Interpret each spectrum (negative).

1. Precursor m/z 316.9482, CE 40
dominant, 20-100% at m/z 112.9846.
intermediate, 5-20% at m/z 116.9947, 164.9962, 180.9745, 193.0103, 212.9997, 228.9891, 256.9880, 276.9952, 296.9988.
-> Probably not a sample metabolite as such: salt cluster ion, C5HO6F6Na2-. A better scan would help confirm this. (p = 0.84) The spectrum may be mixed. Observed at 350 s.

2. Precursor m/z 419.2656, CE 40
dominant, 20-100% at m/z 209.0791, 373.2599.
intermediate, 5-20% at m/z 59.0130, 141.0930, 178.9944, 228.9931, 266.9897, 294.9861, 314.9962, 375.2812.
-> Ion formula probably C21H39O8-. This ion alone may not settle the call. Some main peaks are unassigned, so the spectrum may be mixed. The spectrum may be mixed. Observed at 350 s.

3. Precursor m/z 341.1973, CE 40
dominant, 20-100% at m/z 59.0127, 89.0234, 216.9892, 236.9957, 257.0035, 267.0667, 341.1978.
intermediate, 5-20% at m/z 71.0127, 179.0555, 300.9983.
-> Ion formula probably C18H29O6-. This ion alone may not settle the call. Some main peaks are unassigned, so the spectrum may be mixed. The spectrum may be mixed. Observed at 350 s.

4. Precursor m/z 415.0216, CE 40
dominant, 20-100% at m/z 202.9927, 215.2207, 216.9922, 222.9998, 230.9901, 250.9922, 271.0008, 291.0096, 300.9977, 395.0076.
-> No confident match or formula. The spectrum may be mixed. Observed at 350 s.

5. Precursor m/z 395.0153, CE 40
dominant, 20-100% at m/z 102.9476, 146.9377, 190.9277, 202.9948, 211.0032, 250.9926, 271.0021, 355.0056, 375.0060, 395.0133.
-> Precursor loses HF to 375.0060. The spectrum may be mixed. Observed at 350 s.

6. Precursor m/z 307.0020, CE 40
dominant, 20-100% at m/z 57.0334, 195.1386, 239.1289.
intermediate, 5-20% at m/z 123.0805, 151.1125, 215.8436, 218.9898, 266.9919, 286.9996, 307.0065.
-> Unknown. The spectrum may be mixed. Observed at 351 s.

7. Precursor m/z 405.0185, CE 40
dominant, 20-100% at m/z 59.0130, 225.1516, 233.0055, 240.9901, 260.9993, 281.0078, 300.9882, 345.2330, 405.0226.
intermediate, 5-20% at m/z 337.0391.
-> Not annotated. The spectrum may be mixed. Observed at 351 s.

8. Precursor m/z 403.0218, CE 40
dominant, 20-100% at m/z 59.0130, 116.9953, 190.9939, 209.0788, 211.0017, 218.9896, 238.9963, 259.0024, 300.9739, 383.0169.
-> Ranked ion formulas (unconfirmed): C12H13N4O8P2- 0.22. The spectrum may be mixed. Observed at 352 s.

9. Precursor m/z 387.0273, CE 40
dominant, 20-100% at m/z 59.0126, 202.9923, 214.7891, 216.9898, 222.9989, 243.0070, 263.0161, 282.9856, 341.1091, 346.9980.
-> Likely metal adduct ion. (p = 0.56) The spectrum may be mixed. Observed at 352 s.

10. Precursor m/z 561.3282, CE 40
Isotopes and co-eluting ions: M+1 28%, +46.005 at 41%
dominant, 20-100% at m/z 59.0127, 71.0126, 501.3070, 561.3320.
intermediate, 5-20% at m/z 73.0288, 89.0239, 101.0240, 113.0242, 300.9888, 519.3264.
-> No annotation. Observed at 352 s.

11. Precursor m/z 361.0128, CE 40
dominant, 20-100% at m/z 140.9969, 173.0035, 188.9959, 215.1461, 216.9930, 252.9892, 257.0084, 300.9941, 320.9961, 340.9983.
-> No annotation. The spectrum may be mixed. Observed at 352 s.

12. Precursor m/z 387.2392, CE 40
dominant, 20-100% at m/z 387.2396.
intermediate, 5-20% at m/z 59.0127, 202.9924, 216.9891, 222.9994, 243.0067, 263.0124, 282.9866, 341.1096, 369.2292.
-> Unassigned. The spectrum may be mixed. Observed at 352 s.

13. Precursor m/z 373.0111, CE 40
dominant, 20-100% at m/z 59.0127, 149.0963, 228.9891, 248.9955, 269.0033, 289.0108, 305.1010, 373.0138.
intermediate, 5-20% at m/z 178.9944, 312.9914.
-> No confident match or formula. The spectrum may be mixed. Observed at 353 s.

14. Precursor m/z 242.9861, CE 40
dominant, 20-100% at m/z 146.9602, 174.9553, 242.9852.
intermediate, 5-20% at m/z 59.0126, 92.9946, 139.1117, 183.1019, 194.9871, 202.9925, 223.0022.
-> No confident match or formula. The spectrum may be mixed. Observed at 353 s.

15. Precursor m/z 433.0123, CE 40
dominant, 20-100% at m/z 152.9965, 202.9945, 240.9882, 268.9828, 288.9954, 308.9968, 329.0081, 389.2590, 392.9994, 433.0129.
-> Not annotated. The spectrum may be mixed. Observed at 353 s.

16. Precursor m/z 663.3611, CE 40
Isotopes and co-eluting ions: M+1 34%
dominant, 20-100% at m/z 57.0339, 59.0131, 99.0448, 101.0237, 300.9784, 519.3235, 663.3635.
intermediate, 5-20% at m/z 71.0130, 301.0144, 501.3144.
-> No confident match or formula. Observed at 353 s.

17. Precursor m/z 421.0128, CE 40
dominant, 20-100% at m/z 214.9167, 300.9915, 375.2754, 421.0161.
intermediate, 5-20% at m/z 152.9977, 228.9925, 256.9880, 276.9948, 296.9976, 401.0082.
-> Not annotated. The spectrum may be mixed. Observed at 354 s.

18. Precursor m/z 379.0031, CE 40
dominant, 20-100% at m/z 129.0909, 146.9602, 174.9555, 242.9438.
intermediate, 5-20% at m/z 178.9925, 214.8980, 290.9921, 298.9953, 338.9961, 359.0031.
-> No confident match or formula. The spectrum may be mixed. Observed at 354 s.

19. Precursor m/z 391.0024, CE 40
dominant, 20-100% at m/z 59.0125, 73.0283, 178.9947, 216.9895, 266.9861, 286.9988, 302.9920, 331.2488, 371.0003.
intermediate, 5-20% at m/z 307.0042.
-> Unassigned. The spectrum may be mixed. Observed at 354 s.

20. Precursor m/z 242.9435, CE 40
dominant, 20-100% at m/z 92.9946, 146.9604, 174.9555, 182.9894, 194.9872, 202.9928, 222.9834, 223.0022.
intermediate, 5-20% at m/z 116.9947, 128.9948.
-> Unknown. The spectrum may be mixed. Observed at 354 s.

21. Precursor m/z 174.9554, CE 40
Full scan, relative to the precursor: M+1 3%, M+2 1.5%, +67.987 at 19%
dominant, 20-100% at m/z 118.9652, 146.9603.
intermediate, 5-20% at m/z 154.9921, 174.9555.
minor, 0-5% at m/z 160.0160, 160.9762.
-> Likely inorganic or metal-containing ion. A better scan would help confirm this. (p = 0.78). Observed at 355 s.

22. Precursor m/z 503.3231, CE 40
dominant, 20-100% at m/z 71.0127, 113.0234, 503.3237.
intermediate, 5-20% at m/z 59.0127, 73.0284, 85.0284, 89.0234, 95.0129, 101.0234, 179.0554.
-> Ranked ion formulas (unconfirmed): C26H47O9- 0.89. Under C26H47O9-: assigned ions: 179.0554 C6H11O6-, 113.0234 C5H5O3-, 101.0234 C4H5O3-, 95.0129 C5H3O2-, 89.0234 C3H5O3-, 85.0284 C4H5O2-, 73.0284 C3H5O2-, 71.0127 C3H3O2-, 59.0127 C2H3O2-. The spectrum may be mixed. Observed at 355 s.

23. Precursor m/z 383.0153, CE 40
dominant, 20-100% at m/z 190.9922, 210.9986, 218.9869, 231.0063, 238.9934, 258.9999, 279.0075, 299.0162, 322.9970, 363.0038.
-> Ranked ion formulas (unconfirmed): C12H16ClN2O6S2- 0.14. The spectrum may be mixed. Observed at 355 s.

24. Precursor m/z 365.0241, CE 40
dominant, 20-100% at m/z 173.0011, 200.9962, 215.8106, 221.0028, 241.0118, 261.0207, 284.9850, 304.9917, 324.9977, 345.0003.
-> Not annotated. The spectrum may be mixed. Observed at 356 s.

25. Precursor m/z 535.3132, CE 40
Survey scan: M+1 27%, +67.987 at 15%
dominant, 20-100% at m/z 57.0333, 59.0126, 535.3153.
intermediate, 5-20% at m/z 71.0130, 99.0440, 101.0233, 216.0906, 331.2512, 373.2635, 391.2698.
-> No annotation. Observed at 357 s.

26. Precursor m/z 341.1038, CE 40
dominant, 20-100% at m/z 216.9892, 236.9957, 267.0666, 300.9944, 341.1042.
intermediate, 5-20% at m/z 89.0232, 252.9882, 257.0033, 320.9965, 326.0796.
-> Not annotated. The spectrum may be mixed. Observed at 357 s.

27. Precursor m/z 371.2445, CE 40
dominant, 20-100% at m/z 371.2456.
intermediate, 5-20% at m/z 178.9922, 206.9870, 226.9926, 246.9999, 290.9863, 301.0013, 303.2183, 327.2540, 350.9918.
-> Not annotated. The spectrum may be mixed. Observed at 357 s.

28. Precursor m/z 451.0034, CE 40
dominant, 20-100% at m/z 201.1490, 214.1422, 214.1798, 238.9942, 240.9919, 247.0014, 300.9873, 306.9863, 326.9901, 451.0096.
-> No annotation. The spectrum may be mixed. Observed at 357 s.

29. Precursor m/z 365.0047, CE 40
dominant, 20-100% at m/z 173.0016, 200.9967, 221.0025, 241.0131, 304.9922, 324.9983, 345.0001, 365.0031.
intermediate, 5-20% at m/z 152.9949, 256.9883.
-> Likely metal adduct ion. (p = 0.58) The spectrum may be mixed. Observed at 358 s.

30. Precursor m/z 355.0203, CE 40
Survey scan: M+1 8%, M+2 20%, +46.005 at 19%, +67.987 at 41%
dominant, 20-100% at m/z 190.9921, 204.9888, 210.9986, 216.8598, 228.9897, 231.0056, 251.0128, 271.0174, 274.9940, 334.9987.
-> Ranked ion formulas (unconfirmed): C10H16N2O6PS2- 0.18. Observed at 358 s.

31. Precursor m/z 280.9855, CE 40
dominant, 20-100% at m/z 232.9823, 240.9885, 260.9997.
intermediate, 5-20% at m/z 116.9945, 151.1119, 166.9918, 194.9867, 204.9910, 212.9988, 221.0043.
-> Unknown. The spectrum may be mixed. Observed at 359 s.

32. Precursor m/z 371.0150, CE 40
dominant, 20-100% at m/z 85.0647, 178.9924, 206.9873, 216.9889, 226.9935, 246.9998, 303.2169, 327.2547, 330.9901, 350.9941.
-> Unknown. The spectrum may be mixed. Observed at 359 s.

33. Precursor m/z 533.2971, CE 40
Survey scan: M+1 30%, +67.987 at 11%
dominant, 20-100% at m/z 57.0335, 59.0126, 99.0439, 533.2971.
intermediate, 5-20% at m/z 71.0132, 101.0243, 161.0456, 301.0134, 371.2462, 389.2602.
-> No confident match or formula. Observed at 359 s.

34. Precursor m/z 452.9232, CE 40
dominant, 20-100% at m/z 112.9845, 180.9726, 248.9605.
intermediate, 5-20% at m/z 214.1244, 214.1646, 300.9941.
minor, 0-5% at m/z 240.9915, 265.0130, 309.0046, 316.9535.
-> Probably not a sample metabolite as such: salt cluster ion, C7H7O14Na6-. (p = 0.91) The spectrum may be mixed. Observed at 359 s.

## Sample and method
Organism: Triticum aestivum
Mass spectrometer: Thermo Q Exactive HF-X Orbitrap
Preparation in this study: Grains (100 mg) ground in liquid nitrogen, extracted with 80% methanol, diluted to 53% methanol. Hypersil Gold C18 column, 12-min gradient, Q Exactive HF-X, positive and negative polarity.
This injection: strain: Zhengmai 7698; extract: 80% methanol; material: grain; method: negative polarity, C18; sample source: wheat grains
Data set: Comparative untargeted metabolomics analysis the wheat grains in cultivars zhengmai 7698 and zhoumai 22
